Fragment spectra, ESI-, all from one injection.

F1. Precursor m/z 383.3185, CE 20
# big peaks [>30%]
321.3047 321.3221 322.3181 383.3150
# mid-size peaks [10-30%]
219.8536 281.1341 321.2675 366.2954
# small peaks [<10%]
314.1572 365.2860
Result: Tentative composition C23H43O4-. This scan alone may not settle the call. Much of the strong signal is not assigned to this ion. Elutes at 174 s.

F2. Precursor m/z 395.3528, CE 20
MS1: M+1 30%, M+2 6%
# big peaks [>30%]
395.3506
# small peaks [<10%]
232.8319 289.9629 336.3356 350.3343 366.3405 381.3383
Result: Tentative composition C25H47O3-. This scan alone may not settle the call. Elutes at 197 s.

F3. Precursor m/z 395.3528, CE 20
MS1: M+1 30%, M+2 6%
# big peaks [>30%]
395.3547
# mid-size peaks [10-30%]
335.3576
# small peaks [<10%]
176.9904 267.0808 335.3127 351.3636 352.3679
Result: Tentative composition C25H47O3-. This scan alone may not settle the call. Elutes at 197 s.

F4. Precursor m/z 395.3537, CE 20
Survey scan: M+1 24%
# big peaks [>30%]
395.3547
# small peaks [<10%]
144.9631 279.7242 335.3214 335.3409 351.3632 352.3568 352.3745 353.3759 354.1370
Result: Tentative composition C25H47O3-. This scan alone may not settle the call. Elutes at 198 s.

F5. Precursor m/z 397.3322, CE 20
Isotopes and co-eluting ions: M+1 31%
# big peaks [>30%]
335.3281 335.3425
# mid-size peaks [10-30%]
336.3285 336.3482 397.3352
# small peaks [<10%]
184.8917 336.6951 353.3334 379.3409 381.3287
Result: Tentative composition C24H45O4-. Much of the strong signal is not assigned to this ion. Elutes at 187 s.

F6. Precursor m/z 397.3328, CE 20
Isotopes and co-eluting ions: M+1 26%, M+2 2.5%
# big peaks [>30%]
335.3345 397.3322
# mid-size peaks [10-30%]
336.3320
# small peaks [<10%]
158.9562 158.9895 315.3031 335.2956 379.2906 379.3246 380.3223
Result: C24H45O4-; most likely C24H46O4 as [M-H]-. No structure assigned. This scan alone may not settle the call. Elutes at 185 s.
Structure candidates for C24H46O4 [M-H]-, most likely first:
  0.12 Tetracosanedioic acid, O=C(O)CCCCCCCCCCCCCCCCCCCCCCC(=O)O
  0.03 10,13-dimethyldocosanedioic acid, CC(CCCCCCCCC(=O)O)CCC(C)CCCCCCCCC(=O)O
  0.85 not listed
Peak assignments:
  397.3322: C24H45O4- (precursor)
  379.3246: C24H43O3- (H2O lost)
  335.3345: C23H43O- (CH2O3 lost)
  335.2956: C22H39O2- (C2H6O2 lost)
  315.3031: C23H39- (CH6O4 lost)

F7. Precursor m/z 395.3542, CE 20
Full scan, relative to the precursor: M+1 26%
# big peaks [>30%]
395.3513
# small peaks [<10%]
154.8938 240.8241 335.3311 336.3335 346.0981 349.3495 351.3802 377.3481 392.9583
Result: Tentative composition C25H47O3-. Elutes at 198 s.

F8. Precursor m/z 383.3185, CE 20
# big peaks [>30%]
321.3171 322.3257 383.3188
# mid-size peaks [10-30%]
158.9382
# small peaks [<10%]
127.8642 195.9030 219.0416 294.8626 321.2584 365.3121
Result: [M-H]- of C23H44O4; a weak lead is Tricosanedioic acid, O=C(O)CCCCCCCCCCCCCCCCCCCCCC(=O)O or something close to it. This scan alone may not settle the call. Elutes at 174 s.
Structure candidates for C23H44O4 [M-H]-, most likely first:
  0.53 Tricosanedioic acid, O=C(O)CCCCCCCCCCCCCCCCCCCCCC(=O)O
  0.47 not listed
Peak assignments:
  383.3188: C23H43O4- (precursor)
  321.3171: C22H41O- (CH2O3 lost)

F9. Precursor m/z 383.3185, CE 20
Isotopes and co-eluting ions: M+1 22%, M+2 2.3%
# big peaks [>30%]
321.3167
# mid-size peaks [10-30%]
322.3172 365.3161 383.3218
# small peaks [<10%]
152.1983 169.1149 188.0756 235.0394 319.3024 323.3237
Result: [M-H]- of C23H44O4; a weak lead is Tricosanedioic acid, O=C(O)CCCCCCCCCCCCCCCCCCCCCC(=O)O or something close to it. Elutes at 173 s.
Structure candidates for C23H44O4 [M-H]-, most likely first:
  0.59 Tricosanedioic acid, O=C(O)CCCCCCCCCCCCCCCCCCCCCC(=O)O
  0.41 not listed
Peak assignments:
  321.3167: C22H41O- (CH2O3 lost)
  319.3024: C22H39O- (CH2O2 + H2O lost)

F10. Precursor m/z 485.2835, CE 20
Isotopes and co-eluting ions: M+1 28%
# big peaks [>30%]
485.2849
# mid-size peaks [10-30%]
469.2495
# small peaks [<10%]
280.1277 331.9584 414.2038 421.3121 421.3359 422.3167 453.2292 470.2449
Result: [M-H]- of C29H43O4P; best candidate, uncertain: CC(C)(C)c1cc2c(c(C(C)(C)C)c1)OP(=O)(O)Oc1c(cc(C(C)(C)C)cc1C(C)(C)C)C2. This scan alone may not settle the call. Elutes at 109 s.
Structure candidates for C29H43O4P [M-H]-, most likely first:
  0.58 CC(C)(C)c1cc2c(c(C(C)(C)C)c1)OP(=O)(O)Oc1c(cc(C(C)(C)C)cc1C(C)(C)C)C2
  0.42 not listed
Peak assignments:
  485.2849: C29H42O4P- (precursor)
  469.2495: C28H38O4P- (CH4 lost)

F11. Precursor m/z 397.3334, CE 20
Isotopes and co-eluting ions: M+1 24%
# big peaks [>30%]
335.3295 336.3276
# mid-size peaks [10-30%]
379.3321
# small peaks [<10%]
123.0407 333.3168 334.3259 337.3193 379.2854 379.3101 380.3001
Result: Ranked ion formulas (unconfirmed): C25H41N4- 0.12. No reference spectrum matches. Elutes at 186 s.

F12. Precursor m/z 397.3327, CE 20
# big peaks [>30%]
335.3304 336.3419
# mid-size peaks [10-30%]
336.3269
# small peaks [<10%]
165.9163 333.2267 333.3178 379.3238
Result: C24H45O4-; most likely C24H46O4 as [M-H]-. No structure assigned. Elutes at 186 s.
Structure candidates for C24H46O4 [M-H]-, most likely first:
  0.30 Tetracosanedioic acid, O=C(O)CCCCCCCCCCCCCCCCCCCCCCC(=O)O
  0.09 10,13-dimethyldocosanedioic acid, CC(CCCCCCCCC(=O)O)CCC(C)CCCCCCCCC(=O)O
  0.61 not listed
Peak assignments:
  379.3238: C24H43O3- (H2O lost)
  335.3304: C23H43O- (CH2O3 lost)
  333.3178: C23H41O- (CH2O2 + H2O lost)

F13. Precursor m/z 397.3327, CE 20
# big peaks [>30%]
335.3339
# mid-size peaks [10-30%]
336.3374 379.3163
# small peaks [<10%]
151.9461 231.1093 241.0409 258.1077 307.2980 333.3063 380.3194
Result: C24H45O4-; most likely C24H46O4 as [M-H]-. No structure assigned. This scan alone may not settle the call. Elutes at 187 s.
Structure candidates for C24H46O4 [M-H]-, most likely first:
  0.12 Tetracosanedioic acid, O=C(O)CCCCCCCCCCCCCCCCCCCCCCC(=O)O
  0.03 10,13-dimethyldocosanedioic acid, CC(CCCCCCCCC(=O)O)CCC(C)CCCCCCCCC(=O)O
  0.85 not listed
Peak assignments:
  335.3339: C23H43O- (CH2O3 lost)
  307.2980: C21H39O- (C3H6O3 lost)

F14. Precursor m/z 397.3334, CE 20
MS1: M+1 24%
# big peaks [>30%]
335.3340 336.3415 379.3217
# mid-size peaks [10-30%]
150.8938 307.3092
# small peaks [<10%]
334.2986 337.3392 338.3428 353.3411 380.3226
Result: C24H45O4-; most likely C24H46O4 as [M-H]-. No structure assigned. Elutes at 186 s.
Structure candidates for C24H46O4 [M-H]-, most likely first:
  0.30 Tetracosanedioic acid, O=C(O)CCCCCCCCCCCCCCCCCCCCCCC(=O)O
  0.09 10,13-dimethyldocosanedioic acid, CC(CCCCCCCCC(=O)O)CCC(C)CCCCCCCCC(=O)O
  0.61 not listed
Peak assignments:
  379.3217: C24H43O3- (H2O lost)
  353.3411: C23H45O2- (CO2 lost)
  335.3340: C23H43O- (CH2O3 lost)

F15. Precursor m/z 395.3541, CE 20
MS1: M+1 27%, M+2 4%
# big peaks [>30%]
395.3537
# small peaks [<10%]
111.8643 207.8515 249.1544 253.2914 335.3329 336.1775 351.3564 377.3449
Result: Tentative composition C25H47O3-. This scan alone may not settle the call. Elutes at 199 s.

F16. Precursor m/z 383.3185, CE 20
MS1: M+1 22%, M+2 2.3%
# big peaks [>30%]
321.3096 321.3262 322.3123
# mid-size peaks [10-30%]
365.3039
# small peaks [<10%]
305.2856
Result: Tentative composition C23H43O4-. This scan alone may not settle the call. Much of the strong signal is not assigned to this ion. Elutes at 174 s.

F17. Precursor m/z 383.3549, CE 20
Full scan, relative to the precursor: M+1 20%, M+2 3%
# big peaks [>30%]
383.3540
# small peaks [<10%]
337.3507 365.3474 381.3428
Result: Tentative composition C24H47O3-. Elutes at 193 s.

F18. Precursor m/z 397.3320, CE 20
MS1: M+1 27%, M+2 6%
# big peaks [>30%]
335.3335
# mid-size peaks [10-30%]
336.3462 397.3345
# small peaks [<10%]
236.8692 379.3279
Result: C24H45O4-; most likely C24H46O4 as [M-H]-. No structure assigned. Likely class: Fatty Acyls. This scan alone may not settle the call. Elutes at 184 s.
Structure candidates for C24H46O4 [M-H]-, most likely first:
  0.12 Tetracosanedioic acid, O=C(O)CCCCCCCCCCCCCCCCCCCCCCC(=O)O
  0.03 10,13-dimethyldocosanedioic acid, CC(CCCCCCCCC(=O)O)CCC(C)CCCCCCCCC(=O)O
  0.85 not listed
Peak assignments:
  397.3345: C24H45O4- (precursor)
  335.3335: C23H43O- (CH2O3 lost)

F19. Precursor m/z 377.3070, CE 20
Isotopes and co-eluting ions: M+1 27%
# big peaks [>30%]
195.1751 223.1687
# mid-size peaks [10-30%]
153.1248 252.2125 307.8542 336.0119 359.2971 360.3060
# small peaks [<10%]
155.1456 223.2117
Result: Neutral losses: H2O to 359.2971. Ranked ion formulas (unconfirmed): C24H41O3- 0.90. The first would be C24H42O3 as [M-H]-. If C24H41O3-: fragment formulas: 359.2971 C24H39O2-, 223.1687 C14H23O2-, 195.1751 C13H23O-, 155.1456 C10H19O-. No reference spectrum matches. Elutes at 169 s.

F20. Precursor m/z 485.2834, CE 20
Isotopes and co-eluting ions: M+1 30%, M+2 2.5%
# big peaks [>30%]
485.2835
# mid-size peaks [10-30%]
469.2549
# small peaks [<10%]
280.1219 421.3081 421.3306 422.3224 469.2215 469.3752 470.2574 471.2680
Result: Tentative composition C29H42O4P-. Elutes at 109 s.
Structure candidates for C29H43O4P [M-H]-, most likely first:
  0.45 CC(C)(C)c1cc2c(c(C(C)(C)C)c1)OP(=O)(O)Oc1c(cc(C(C)(C)C)cc1C(C)(C)C)C2
  0.55 not listed
Peak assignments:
  485.2835: C29H42O4P- (precursor)
  471.2680: C28H40O4P- (CH2 lost)
  469.2549: C28H38O4P- (CH4 lost)

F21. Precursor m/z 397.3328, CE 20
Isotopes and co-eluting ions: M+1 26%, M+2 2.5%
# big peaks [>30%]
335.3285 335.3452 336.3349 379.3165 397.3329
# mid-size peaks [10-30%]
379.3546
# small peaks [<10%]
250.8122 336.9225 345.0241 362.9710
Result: Ion formula C24H45O4-; adduct and structure open. This scan alone may not settle the call. Elutes at 185 s.

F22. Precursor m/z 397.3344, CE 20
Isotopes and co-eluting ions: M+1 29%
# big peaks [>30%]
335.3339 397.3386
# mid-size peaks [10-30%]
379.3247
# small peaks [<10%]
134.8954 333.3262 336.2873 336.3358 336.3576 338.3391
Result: C24H45O4-; most likely C24H46O4 as [M-H]-. No structure assigned. Likely class: Fatty Acyls. Elutes at 185 s.
Structure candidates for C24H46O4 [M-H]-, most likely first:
  0.30 Tetracosanedioic acid, O=C(O)CCCCCCCCCCCCCCCCCCCCCCC(=O)O
  0.09 10,13-dimethyldocosanedioic acid, CC(CCCCCCCCC(=O)O)CCC(C)CCCCCCCCC(=O)O
  0.61 not listed
Peak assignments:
  379.3247: C24H43O3- (H2O lost)
  335.3339: C23H43O- (CH2O3 lost)

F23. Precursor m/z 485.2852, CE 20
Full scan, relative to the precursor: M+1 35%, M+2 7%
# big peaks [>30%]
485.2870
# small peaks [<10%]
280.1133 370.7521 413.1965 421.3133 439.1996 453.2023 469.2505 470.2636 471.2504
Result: [M-H]- of C29H43O4P; best candidate, uncertain: CC(C)(C)c1cc2c(c(C(C)(C)C)c1)OP(=O)(O)Oc1c(cc(C(C)(C)C)cc1C(C)(C)C)C2. This scan alone may not settle the call. Elutes at 109 s.
Structure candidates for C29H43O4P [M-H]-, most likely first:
  0.58 CC(C)(C)c1cc2c(c(C(C)(C)C)c1)OP(=O)(O)Oc1c(cc(C(C)(C)C)cc1C(C)(C)C)C2
  0.42 not listed
Peak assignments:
  485.2870: C29H42O4P- (precursor)
  469.2505: C28H38O4P- (CH4 lost)

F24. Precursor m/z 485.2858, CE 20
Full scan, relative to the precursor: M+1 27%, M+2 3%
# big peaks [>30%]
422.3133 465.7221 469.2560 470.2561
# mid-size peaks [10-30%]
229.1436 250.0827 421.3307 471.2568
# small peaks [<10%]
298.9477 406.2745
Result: [M-H]- of C29H43O4P; best candidate, uncertain: CC(C)(C)c1cc2c(c(C(C)(C)C)c1)OP(=O)(O)Oc1c(cc(C(C)(C)C)cc1C(C)(C)C)C2. This scan alone may not settle the call. Elutes at 110 s.
Structure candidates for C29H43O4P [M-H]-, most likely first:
  0.58 CC(C)(C)c1cc2c(c(C(C)(C)C)c1)OP(=O)(O)Oc1c(cc(C(C)(C)C)cc1C(C)(C)C)C2
  0.42 not listed
Peak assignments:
  469.2560: C28H38O4P- (CH4 lost)

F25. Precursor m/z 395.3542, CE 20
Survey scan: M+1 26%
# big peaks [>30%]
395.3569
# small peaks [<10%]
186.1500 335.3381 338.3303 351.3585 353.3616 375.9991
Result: Tentative composition C25H47O3-. This scan alone may not settle the call. Elutes at 198 s.

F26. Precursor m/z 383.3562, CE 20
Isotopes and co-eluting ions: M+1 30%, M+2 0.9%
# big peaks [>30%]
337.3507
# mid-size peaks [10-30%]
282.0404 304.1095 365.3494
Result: Ion formula C24H47O3-; adduct and structure open. This scan alone may not settle the call. Elutes at 192 s.
Peak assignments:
  337.3507: C23H45O- (CH2O2 lost)

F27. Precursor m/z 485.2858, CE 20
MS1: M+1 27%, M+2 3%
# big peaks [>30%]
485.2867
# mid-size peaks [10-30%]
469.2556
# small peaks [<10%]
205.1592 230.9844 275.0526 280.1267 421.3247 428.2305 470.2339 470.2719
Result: [M-H]- of C29H43O4P; best candidate, uncertain: CC(C)(C)c1cc2c(c(C(C)(C)C)c1)OP(=O)(O)Oc1c(cc(C(C)(C)C)cc1C(C)(C)C)C2. This scan alone may not settle the call. Elutes at 110 s.
Structure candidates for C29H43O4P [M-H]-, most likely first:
  0.58 CC(C)(C)c1cc2c(c(C(C)(C)C)c1)OP(=O)(O)Oc1c(cc(C(C)(C)C)cc1C(C)(C)C)C2
  0.42 not listed
Peak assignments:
  485.2867: C29H42O4P- (precursor)
  469.2556: C28H38O4P- (CH4 lost)
  205.1592: C14H21O-

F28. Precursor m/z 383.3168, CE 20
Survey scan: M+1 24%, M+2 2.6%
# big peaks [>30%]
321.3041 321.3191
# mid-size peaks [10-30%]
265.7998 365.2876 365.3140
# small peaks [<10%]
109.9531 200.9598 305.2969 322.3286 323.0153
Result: Tentative composition C23H43O4-. This scan alone may not settle the call. Elutes at 173 s.

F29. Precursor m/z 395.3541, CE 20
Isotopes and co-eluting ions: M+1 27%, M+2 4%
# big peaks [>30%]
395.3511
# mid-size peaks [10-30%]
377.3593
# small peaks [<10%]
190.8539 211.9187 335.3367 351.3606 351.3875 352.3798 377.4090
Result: Tentative composition C25H47O3-. This scan alone may not settle the call. Elutes at 199 s.

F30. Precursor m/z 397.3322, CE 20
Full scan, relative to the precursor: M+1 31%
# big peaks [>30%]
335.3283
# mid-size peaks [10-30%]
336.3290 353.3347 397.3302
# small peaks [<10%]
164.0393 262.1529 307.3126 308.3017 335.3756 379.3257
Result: C24H45O4-; most likely C24H46O4 as [M-H]-. No structure assigned. This scan alone may not settle the call. Elutes at 187 s.
Structure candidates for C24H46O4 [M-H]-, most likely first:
  0.12 Tetracosanedioic acid, O=C(O)CCCCCCCCCCCCCCCCCCCCCCC(=O)O
  0.03 10,13-dimethyldocosanedioic acid, CC(CCCCCCCCC(=O)O)CCC(C)CCCCCCCCC(=O)O
  0.85 not listed
Peak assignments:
  397.3302: C24H45O4- (precursor)
  379.3257: C24H43O3- (H2O lost)
  335.3283: C23H43O- (CH2O3 lost)

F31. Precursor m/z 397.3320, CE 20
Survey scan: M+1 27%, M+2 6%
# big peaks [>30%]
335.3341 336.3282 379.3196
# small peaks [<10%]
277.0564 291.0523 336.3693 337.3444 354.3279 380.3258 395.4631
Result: C24H45O4-; most likely C24H46O4 as [M-H]-. No structure assigned. Elutes at 184 s.
Structure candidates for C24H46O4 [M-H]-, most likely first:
  0.13 Tetracosanedioic acid, O=C(O)CCCCCCCCCCCCCCCCCCCCCCC(=O)O
  0.04 10,13-dimethyldocosanedioic acid, CC(CCCCCCCCC(=O)O)CCC(C)CCCCCCCCC(=O)O
  0.83 not listed
Peak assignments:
  379.3196: C24H43O3- (H2O lost)
  335.3341: C23H43O- (CH2O3 lost)

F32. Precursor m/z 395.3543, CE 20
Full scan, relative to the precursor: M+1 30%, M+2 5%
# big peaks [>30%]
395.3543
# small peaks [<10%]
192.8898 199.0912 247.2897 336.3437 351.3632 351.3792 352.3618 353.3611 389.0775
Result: Tentative composition C25H47O3-. This scan alone may not settle the call. Elutes at 199 s.

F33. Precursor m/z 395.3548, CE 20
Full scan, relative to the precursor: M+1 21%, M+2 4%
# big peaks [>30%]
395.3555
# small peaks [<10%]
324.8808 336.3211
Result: Tentative composition C25H47O3-. This scan alone may not settle the call. Elutes at 200 s.

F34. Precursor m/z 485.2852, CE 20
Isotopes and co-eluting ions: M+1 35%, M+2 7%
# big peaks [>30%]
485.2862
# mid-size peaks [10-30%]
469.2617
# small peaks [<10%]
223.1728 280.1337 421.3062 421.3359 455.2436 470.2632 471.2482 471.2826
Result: Tentative composition C29H42O4P-. This scan alone may not settle the call. Elutes at 110 s.

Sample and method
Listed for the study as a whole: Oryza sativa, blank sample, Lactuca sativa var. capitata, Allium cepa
MS platform: Waters Xevo G2 Q-Tof
Sample metadata: tissue: leaf; organism: Laurus nobilis
Data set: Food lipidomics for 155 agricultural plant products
